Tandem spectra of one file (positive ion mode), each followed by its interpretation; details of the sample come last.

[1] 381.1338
above 50% of base peak | 353.1385 [C21H21O5+ (loss of CO)]; 381.1331 [C22H21O6+ (precursor)]
15-50% | 321.1128 [C20H17O4+ (loss of C2H4O2)]
4-15% | 297.0759 [C17H13O5+ (loss of C5H8O)]; 349.1076 [C21H17O5+ (loss of CH4O)]; 323.0910 [C19H15O5+ (loss of C3H6O)]; 311.0910 [C18H15O5+ (loss of C4H6O)]; 306.0887; 215.1799
below 4% | 351.0887; 334.0822; 230.1618; 236.0540; 184.2097
What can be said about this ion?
Best ion formula, uncertain: C22H21O6+. RT = 515 s

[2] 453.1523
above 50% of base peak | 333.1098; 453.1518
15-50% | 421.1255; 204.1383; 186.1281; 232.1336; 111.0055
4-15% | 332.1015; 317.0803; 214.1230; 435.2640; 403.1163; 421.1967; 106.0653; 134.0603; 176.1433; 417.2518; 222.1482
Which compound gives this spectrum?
Losses from the precursor: CH4O to 421.1255. Fragments with one fitting formula: 106.0653 C7H8N+. RT = 516 s

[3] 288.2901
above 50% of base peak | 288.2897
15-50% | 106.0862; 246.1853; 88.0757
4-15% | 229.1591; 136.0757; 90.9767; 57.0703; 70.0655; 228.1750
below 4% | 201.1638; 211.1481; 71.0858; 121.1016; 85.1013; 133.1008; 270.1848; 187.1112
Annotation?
Composition C17H38NO2+; not identified further. RT = 518 s

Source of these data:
Acquired on: Q Exactive
Preparation in this study: Natural product library plates analysed by LC-MS/MS, Q Exactive, positive ionisation mode.
Material: natural product library plate
Method: Q Exactive, positive mode
Project: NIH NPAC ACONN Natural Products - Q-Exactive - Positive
